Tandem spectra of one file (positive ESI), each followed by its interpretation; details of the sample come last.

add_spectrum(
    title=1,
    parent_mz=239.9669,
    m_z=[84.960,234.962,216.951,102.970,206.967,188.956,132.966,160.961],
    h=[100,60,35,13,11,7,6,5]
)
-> Reads as inorganic or metal-containing ion. Retention time: 0.8 min.

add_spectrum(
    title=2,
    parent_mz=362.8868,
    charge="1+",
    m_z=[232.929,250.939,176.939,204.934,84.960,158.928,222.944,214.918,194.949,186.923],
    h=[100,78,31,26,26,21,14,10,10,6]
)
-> Reads as inorganic or metal-containing ion. Retention time: 1.0 min.

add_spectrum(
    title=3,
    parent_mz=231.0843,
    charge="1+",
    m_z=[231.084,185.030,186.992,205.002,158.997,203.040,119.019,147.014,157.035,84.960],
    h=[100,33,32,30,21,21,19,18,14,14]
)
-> Reads as inorganic or metal-containing ion. This scan alone may not settle the call. Retention time: 0.8 min.

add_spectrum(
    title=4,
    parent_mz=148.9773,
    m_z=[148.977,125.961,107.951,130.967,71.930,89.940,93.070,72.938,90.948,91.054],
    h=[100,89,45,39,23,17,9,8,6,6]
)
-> Reads as iron adduct ion (FeC2H7NO3+). Retention time: 0.6 min.

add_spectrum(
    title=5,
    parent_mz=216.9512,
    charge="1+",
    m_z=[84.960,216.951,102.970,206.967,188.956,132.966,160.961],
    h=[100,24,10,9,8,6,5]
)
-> Reads as inorganic or metal-containing ion. Retention time: 1.0 min.

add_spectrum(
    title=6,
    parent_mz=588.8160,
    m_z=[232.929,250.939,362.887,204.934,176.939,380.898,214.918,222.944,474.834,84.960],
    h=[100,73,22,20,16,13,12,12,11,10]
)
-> Reads as inorganic or metal-containing ion. Retention time: 0.9 min.

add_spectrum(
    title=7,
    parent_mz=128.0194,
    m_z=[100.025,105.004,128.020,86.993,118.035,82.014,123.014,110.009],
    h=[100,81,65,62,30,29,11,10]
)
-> Reads as magnesium adduct ion (MgC3H6NO3+). Retention time: 0.9 min.

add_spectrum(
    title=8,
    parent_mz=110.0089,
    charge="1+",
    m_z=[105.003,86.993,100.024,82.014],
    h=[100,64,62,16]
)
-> Reads as magnesium adduct ion (MgC3H4NO2+). Retention time: 0.8 min.

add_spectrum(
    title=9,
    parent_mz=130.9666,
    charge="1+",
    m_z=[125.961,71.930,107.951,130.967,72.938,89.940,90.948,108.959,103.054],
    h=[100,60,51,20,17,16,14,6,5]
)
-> Reads as inorganic or metal-containing ion. Retention time: 0.5 min.

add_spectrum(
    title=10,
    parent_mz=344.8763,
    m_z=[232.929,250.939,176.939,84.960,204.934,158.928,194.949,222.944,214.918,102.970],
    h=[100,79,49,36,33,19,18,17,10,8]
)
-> Reads as inorganic or metal-containing ion. Retention time: 1.0 min.

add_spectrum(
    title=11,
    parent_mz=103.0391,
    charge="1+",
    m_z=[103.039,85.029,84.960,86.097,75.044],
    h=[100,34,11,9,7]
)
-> Precursor loses H2O to 85.029, CO to 75.044. Low-mass fragments fit 85.029 C4H5O2+, 75.044 C3H7O2+. Retention time: 0.7 min.

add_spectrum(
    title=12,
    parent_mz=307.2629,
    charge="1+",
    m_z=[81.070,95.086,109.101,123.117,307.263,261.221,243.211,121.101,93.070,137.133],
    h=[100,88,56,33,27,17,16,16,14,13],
    ion=["C6H9+","C7H11+","C8H13+","C9H15+","precursor","C18H29O+ (C2H6O lost)","C18H27+ (C2H8O2 lost)","C9H13+","C7H9+","C10H17+"]
)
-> C20H35O2+; most likely C20H34O2 as [M+H]+. No structure assigned. Retention time: 0.7 min.

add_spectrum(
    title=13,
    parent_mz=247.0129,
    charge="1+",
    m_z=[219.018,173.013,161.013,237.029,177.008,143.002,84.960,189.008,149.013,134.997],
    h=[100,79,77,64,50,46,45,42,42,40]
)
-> Reads as metal adduct ion. Retention time: 1.0 min.

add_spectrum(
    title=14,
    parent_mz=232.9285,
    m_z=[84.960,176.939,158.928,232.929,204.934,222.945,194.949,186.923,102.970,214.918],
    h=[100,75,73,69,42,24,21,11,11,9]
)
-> Reads as inorganic or metal-containing ion. Retention time: 0.9 min.

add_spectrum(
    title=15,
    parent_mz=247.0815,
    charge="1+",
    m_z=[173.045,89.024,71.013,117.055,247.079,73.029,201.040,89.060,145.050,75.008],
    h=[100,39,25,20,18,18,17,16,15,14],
    ion=["C7H9O5+ (C3H6O2 lost)","C3H5O3+","C3H3O2+","C5H9O3+","precursor","C3H5O2+","C8H9O6+ (C2H6O lost)","C4H9O2+","C6H9O4+","C2H3O3+"]
)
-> C10H15O7+; most likely C10H14O7 as [M+H]+. No structure assigned. Retention time: 0.8 min.
Candidates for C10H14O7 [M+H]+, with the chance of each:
  diethyl 5-oxo-1,4-dioxane-2,3-dicarboxylate, CCOC(=O)C1OCC(=O)OC1C(=O)OCC 14%
  other 86%

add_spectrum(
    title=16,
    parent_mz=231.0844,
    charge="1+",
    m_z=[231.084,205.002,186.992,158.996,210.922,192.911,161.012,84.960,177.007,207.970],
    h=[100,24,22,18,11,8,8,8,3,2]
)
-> Reads as inorganic or metal-containing ion. This scan alone may not settle the call. Retention time: 0.6 min.

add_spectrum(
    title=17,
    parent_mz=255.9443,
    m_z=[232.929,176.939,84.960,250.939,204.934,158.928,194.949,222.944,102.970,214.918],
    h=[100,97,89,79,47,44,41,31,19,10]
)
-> Reads as inorganic or metal-containing ion. Retention time: 0.9 min.

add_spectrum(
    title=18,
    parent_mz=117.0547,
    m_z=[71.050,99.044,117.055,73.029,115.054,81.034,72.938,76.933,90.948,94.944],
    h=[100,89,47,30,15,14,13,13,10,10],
    ion=["C4H7O+ (CH2O2 lost)","C5H7O2+ (H2O lost)","precursor","C3H5O2+ (C2H4O lost)","","C5H5O+ (2 H2O lost)","","","",""]
)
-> C5H9O3+; most likely C5H8O3 as [M+H]+. No structure assigned. Retention time: 0.7 min.

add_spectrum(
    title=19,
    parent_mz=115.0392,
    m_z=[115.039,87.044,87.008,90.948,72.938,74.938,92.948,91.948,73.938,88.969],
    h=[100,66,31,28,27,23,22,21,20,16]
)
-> C5H7O3+; most likely C5H6O3 as [M+H]+. No structure assigned. Retention time: 0.6 min.

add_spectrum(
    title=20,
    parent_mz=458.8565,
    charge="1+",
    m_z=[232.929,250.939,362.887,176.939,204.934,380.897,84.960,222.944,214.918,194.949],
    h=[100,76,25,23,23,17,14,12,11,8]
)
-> Reads as inorganic or metal-containing ion. Retention time: 1.0 min.

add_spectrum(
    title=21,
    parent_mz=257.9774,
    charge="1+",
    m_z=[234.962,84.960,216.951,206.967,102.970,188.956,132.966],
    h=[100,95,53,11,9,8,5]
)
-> Reads as inorganic or metal-containing ion. Retention time: 0.8 min.

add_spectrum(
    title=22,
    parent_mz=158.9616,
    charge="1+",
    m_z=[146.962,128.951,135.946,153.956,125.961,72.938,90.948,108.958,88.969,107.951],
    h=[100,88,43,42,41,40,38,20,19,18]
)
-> Reads as inorganic or metal-containing ion. Retention time: 0.6 min.

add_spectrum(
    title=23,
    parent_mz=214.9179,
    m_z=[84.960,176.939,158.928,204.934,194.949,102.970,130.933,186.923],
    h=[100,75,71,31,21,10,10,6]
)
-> Reads as inorganic or metal-containing ion. Retention time: 0.9 min.

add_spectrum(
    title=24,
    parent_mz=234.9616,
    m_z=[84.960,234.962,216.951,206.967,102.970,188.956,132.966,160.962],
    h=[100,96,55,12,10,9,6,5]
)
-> Reads as inorganic or metal-containing ion. Retention time: 0.8 min.

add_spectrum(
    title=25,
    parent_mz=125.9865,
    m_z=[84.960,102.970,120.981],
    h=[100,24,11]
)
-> Reads as calcium adduct ion (CaC3H4NO2+). Retention time: 0.8 min.

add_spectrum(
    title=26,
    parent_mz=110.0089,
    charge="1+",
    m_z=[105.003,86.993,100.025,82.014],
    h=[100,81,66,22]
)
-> Reads as magnesium adduct ion (MgC3H4NO2+). Retention time: 0.9 min.

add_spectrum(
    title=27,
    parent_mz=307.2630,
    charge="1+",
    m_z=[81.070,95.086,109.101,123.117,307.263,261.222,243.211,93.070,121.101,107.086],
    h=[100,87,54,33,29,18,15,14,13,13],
    ion=["C6H9+","C7H11+","C8H13+","C9H15+","precursor","C18H29O+ (C2H6O lost)","C18H27+ (C2H8O2 lost)","C7H9+","C9H13+","C8H11+"]
)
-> C20H35O2+; most likely C20H34O2 as [M+H]+. No structure assigned. Class: Fatty Acyls. Retention time: 1.0 min.

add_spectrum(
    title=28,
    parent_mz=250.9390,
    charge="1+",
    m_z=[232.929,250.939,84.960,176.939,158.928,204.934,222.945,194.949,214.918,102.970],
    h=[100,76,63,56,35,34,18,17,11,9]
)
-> Reads as inorganic or metal-containing ion. Retention time: 1.0 min.

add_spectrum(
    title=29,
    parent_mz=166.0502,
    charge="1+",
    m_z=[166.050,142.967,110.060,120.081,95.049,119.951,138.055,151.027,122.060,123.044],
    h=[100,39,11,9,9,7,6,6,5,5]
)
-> C8H8NO3+; most likely C8H7NO3 as [M+H]+. No structure assigned. Retention time: 0.6 min.

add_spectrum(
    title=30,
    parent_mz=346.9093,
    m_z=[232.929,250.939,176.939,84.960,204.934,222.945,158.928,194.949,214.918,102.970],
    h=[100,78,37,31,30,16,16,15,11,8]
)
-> Reads as inorganic or metal-containing ion. Retention time: 1.0 min.

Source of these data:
Sample origin: Solanum lycopersicum
Mass spectrometer: Q Exactive
Preparation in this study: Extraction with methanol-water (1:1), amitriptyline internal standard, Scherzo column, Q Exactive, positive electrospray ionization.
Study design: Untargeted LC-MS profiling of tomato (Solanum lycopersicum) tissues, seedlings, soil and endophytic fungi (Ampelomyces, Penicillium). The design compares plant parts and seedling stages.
Sample: method: Scherzo column, positive ESI, Q Exactive; material: Surface; extract: moist swab (50% ethanol)
Study: Tomato Endophyte Positive Mode
Repository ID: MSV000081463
